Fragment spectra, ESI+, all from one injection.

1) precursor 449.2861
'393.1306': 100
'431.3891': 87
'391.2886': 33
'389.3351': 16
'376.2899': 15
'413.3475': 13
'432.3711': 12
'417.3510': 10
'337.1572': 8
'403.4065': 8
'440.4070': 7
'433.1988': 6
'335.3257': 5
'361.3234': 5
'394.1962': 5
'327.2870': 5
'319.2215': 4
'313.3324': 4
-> Ion formula C24H42NaO6+; adduct and structure open. Another ion of the same compound would help confirm this. It comes off at 14.8 min.

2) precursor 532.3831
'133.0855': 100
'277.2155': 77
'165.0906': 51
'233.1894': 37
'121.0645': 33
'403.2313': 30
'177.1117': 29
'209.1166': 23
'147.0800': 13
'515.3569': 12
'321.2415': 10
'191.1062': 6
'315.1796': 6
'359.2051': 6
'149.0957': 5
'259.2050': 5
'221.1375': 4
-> [M+NH4]+ of C28H50O8; a weak lead is CC(C)(C)CC(C)(C)c1ccc(OCCOCCOCCOCCOCCOCCOCCO)cc1 or something close to it. It comes off at 14.8 min.
Possible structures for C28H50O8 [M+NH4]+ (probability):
43% CC(C)(C)CC(C)(C)c1ccc(OCCOCCOCCOCCOCCOCCOCCO)cc1
57% none of these
Fragment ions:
121.0645: C8H9O+
147.0800: C10H11O+
149.0957: C10H13O+
165.0906: C10H13O2+
191.1062: C12H15O2+
209.1166: C12H17O3+
233.1894: C16H25O+
259.2050: C18H27O+
277.2155: C18H29O2+
315.1796: C16H27O6+
359.2051: C18H31O7+
403.2313: C20H35O8+
515.3569: C28H51O8+ loss of NH3

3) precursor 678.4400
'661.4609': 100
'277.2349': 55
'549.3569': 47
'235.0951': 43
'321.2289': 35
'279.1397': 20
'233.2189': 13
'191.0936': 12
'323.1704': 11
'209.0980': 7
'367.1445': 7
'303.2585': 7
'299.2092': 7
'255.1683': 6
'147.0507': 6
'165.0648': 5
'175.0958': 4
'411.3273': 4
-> Ion formula C34H64NO12+; adduct and structure open. A better scan would help confirm this. It comes off at 14.9 min.

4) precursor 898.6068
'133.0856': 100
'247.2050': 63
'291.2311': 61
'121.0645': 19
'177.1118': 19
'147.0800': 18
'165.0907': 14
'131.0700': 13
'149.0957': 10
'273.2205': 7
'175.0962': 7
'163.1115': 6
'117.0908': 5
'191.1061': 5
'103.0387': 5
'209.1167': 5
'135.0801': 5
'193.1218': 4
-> [M+NH4]+ of C45H84O16; a weak lead is CCCCCCCCCc1ccc(OCCOCCOCCOCCOCCOCCOCCOCCOCCOCCOCCOCCOCCOCCOCCO)cc1 or something close to it. It comes off at 14.9 min.
Possible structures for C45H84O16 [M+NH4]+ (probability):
16% CCCCCCCCCc1ccc(OCCOCCOCCOCCOCCOCCOCCOCCOCCOCCOCCOCCOCCOCCOCCO)cc1
4% CCCCCC(C)(CC)c1ccc(OCCOCCOCCOCCOCCOCCOCCOCCOCCOCCOCCOCCOCCOCCOCCO)cc1
80% none of these
Fragment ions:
103.0387: C4H7O3+
117.0908: C6H13O2+
121.0645: C8H9O+
131.0700: C6H11O3+
133.0856: C6H13O3+
135.0801: C9H11O+
147.0800: C10H11O+
149.0957: C10H13O+
163.1115: C11H15O+
165.0907: C10H13O2+
175.0962: C8H15O4+
177.1118: C8H17O4+
191.1061: C12H15O2+
193.1218: C12H17O2+
209.1167: C12H17O3+
247.2050: C17H27O+
273.2205: C19H29O+
291.2311: C19H31O2+

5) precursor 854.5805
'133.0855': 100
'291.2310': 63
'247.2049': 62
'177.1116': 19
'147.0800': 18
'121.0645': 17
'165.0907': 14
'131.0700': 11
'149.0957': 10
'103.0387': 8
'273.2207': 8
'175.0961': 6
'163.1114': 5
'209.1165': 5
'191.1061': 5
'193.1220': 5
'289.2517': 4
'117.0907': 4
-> [M+NH4]+ of C43H80O15; a weak lead is CCCCCCCCCc1ccc(OCCOCCOCCOCCOCCOCCOCCOCCOCCOCCOCCOCCOCCOCCO)cc1 or something close to it. Class: Phenol ethers. It comes off at 15.0 min.
Possible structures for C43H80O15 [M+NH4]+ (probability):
15% CCCCCCCCCc1ccc(OCCOCCOCCOCCOCCOCCOCCOCCOCCOCCOCCOCCOCCOCCO)cc1
4% CCC(C)CCC(CC)c1ccc(OCCOCCOCCOCCOCCOCCOCCOCCOCCOCCOCCOCCOCCOCCO)cc1
3% CCCCCCC(C)(C)c1ccc(OCCOCCOCCOCCOCCOCCOCCOCCOCCOCCOCCOCCOCCOCCO)cc1
78% none of these
Fragment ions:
103.0387: C4H7O3+
117.0907: C6H13O2+
121.0645: C8H9O+
131.0700: C6H11O3+
133.0855: C6H13O3+
147.0800: C10H11O+
149.0957: C10H13O+
163.1114: C11H15O+
165.0907: C10H13O2+
175.0961: C8H15O4+
177.1116: C8H17O4+
191.1061: C12H15O2+
193.1220: C12H17O2+
209.1165: C12H17O3+
247.2049: C17H27O+
273.2207: C19H29O+
289.2517: C20H33O+
291.2310: C19H31O2+

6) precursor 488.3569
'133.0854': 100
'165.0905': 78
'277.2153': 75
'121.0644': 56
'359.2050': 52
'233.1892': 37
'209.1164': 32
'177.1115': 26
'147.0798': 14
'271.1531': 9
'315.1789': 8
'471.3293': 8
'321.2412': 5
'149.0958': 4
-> [M+NH4]+ of C26H46O7; a weak lead is CC(C)(C)CC(C)(C)c1ccc(OCCOCCOCCOCCOCCOCCO)cc1 or something close to it. Class: Benzene and substituted derivatives. It comes off at 15.0 min.
Possible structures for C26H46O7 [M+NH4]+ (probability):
42% CC(C)(C)CC(C)(C)c1ccc(OCCOCCOCCOCCOCCOCCO)cc1
58% none of these
Fragment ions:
121.0644: C8H9O+
147.0798: C10H11O+
149.0958: C10H13O+
165.0905: C10H13O2+
209.1164: C12H17O3+
233.1892: C16H25O+
271.1531: C14H23O5+
315.1789: C16H27O6+
359.2050: C18H31O7+
471.3293: C26H47O7+ loss of NH3

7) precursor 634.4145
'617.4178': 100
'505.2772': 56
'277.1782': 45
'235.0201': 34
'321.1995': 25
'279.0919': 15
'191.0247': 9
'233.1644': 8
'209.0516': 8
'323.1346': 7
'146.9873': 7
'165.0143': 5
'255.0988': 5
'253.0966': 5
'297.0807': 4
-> Ion formula C32H60NO11+; adduct and structure open. A better scan would help confirm this. It comes off at 15.1 min.

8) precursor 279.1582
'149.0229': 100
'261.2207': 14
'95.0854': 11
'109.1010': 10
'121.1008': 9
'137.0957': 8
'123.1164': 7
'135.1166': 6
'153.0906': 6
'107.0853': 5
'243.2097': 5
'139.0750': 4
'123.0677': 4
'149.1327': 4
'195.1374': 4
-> Ion C16H23O4+, likely [M+H]+ of C16H22O4; structure open. Class: Benzene and substituted derivatives. It comes off at 15.1 min.
Possible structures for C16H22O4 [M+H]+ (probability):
20% Dibutyl phthalate, CCCCOC(=O)c1ccccc1C(=O)OCCCC
11% Diisobutyl phthalate, CC(C)COC(=O)c1ccccc1C(=O)OCC(C)C
6% MEHP, CCCCC(CC)COC(=O)c1ccccc1C(=O)O
4% Octyl hydrogen phthalate, CCCCCCCCOC(=O)c1ccccc1C(=O)O
59% none of these
Fragment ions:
95.0854: C7H11+
107.0853: C8H11+
109.1010: C8H13+
121.1008: C9H13+
123.1164: C9H15+
135.1166: C10H15+
137.0957: C9H13O+
139.0750: C8H11O2+
149.0229: C8H5O3+
149.1327: C11H17+
153.0906: C9H13O2+
195.1374: C12H19O2+ loss of C4H4O2

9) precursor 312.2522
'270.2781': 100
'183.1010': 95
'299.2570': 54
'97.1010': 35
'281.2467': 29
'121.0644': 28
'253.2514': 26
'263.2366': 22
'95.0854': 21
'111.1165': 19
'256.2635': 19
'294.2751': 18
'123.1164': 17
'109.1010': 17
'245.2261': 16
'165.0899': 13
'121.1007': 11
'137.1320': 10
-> Best ion formula, uncertain: C18H34NO3+. A better scan would help confirm this. It comes off at 15.2 min.
Fragment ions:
95.0854: C7H11+
97.1010: C7H13+
109.1010: C8H13+
111.1165: C8H15+
121.0644: C8H9O+
121.1007: C9H13+
123.1164: C9H15+
137.1320: C10H17+
165.0899: C10H13O2+
183.1010: C10H15O3+
253.2514: C17H33O+ loss of CHNO2
256.2635: C16H34NO+ loss of C2O2

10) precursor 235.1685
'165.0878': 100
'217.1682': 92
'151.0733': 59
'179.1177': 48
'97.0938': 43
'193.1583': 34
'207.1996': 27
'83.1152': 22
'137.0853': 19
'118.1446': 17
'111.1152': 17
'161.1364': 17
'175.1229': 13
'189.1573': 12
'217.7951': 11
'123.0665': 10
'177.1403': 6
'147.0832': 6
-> Ion formula C15H23O2+; adduct and structure open. A better scan would help confirm this. Some main peaks are unassigned, so the spectrum may be mixed. It comes off at 15.2 min.

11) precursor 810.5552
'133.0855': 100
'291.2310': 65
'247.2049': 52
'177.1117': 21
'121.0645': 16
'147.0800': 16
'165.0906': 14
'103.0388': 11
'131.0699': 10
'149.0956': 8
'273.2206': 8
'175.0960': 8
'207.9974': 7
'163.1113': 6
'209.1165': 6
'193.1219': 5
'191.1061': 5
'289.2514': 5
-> [M+NH4]+ of C41H76O14; a weak lead is CCCCCCCCCc1ccc(OCCOCCOCCOCCOCCOCCOCCOCCOCCOCCOCCOCCOCCO)cc1 or something close to it. Class: Phenol ethers. It comes off at 15.2 min.
Possible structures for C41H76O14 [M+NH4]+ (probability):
28% CCCCCCCCCc1ccc(OCCOCCOCCOCCOCCOCCOCCOCCOCCOCCOCCOCCOCCO)cc1
6% CCC(C)CCC(CC)c1ccc(OCCOCCOCCOCCOCCOCCOCCOCCOCCOCCOCCOCCOCCO)cc1
5% CCCCCCC(C)(C)c1ccc(OCCOCCOCCOCCOCCOCCOCCOCCOCCOCCOCCOCCOCCO)cc1
4% CCCCCC(C)(CC)c1ccc(OCCOCCOCCOCCOCCOCCOCCOCCOCCOCCOCCOCCOCCO)cc1
57% none of these
Fragment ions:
103.0388: C4H7O3+
121.0645: C8H9O+
131.0699: C6H11O3+
133.0855: C6H13O3+
147.0800: C10H11O+
149.0956: C10H13O+
163.1113: C11H15O+
165.0906: C10H13O2+
175.0960: C8H15O4+
177.1117: C8H17O4+
191.1061: C12H15O2+
193.1219: C12H17O2+
209.1165: C12H17O3+
247.2049: C17H27O+
273.2206: C19H29O+
289.2514: C20H33O+
291.2310: C19H31O2+

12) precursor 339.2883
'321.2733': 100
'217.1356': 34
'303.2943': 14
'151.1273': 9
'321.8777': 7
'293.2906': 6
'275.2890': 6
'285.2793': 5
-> Ion formula C21H39O3+; adduct and structure open. A better scan would help confirm this. It comes off at 15.3 min.

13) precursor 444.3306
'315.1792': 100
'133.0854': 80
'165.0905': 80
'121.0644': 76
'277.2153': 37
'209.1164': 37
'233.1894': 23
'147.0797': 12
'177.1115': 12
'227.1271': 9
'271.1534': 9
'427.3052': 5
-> Tentatively CC(C)(C)CC(C)(C)c1ccc(OCCOCCOCCOCCOCCO)cc1 (C24H42O6, [M+NH4]+). Class: Benzene and substituted derivatives. It comes off at 15.3 min.
Possible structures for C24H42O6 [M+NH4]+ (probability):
58% CC(C)(C)CC(C)(C)c1ccc(OCCOCCOCCOCCOCCO)cc1
4% CCCCCC(C)(C)c1ccc(OCCOCCOCCOCCOCCO)cc1
38% none of these
Fragment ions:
121.0644: C8H9O+
147.0797: C10H11O+
165.0905: C10H13O2+
209.1164: C12H17O3+
227.1271: C12H19O4+
233.1894: C16H25O+
271.1534: C14H23O5+
315.1792: C16H27O6+
427.3052: C24H43O6+ loss of NH3

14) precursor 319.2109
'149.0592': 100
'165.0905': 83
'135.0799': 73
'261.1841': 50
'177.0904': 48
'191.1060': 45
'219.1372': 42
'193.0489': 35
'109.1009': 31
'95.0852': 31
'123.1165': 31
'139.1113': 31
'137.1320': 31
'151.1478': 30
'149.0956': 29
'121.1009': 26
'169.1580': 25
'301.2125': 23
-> By mass alone: 151.1478 C11H19+, 137.1320 C10H17+, 123.1165 C9H15+, 109.1009 C8H13+, 95.0852 C7H11+. Formula candidates: C17H27N4O2+, score 0.11. It comes off at 15.3 min.

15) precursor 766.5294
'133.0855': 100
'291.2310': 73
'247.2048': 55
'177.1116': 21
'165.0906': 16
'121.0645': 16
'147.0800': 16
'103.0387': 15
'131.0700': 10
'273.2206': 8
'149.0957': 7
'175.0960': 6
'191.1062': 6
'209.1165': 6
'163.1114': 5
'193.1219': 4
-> [M+NH4]+ of C39H72O13; a weak lead is CCCCCCCCCc1ccc(OCCOCCOCCOCCOCCOCCOCCOCCOCCOCCOCCOCCO)cc1 or something close to it. Class: Phenol ethers. It comes off at 15.3 min.
Possible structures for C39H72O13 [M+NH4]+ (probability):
25% CCCCCCCCCc1ccc(OCCOCCOCCOCCOCCOCCOCCOCCOCCOCCOCCOCCO)cc1
4% CCC(C)CCC(CC)c1ccc(OCCOCCOCCOCCOCCOCCOCCOCCOCCOCCOCCOCCO)cc1
3% CCCCCCC(C)(C)c1ccc(OCCOCCOCCOCCOCCOCCOCCOCCOCCOCCOCCOCCO)cc1
68% none of these
Fragment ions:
103.0387: C4H7O3+
121.0645: C8H9O+
131.0700: C6H11O3+
133.0855: C6H13O3+
147.0800: C10H11O+
149.0957: C10H13O+
163.1114: C11H15O+
165.0906: C10H13O2+
175.0960: C8H15O4+
177.1116: C8H17O4+
191.1062: C12H15O2+
193.1219: C12H17O2+
209.1165: C12H17O3+
247.2048: C17H27O+
273.2206: C19H29O+
291.2310: C19H31O2+

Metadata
Sample origin: Homo sapiens
MS platform: LTQ Orbitrap Velos
Preparation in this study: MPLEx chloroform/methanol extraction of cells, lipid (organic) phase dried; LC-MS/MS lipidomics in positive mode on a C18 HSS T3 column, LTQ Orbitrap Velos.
Time: 0 h
Method: lipidomics LC-MS/MS, HSST3 column, positive mode
Material: primary lung fibroblasts
Treatment: mock infection (control)
Data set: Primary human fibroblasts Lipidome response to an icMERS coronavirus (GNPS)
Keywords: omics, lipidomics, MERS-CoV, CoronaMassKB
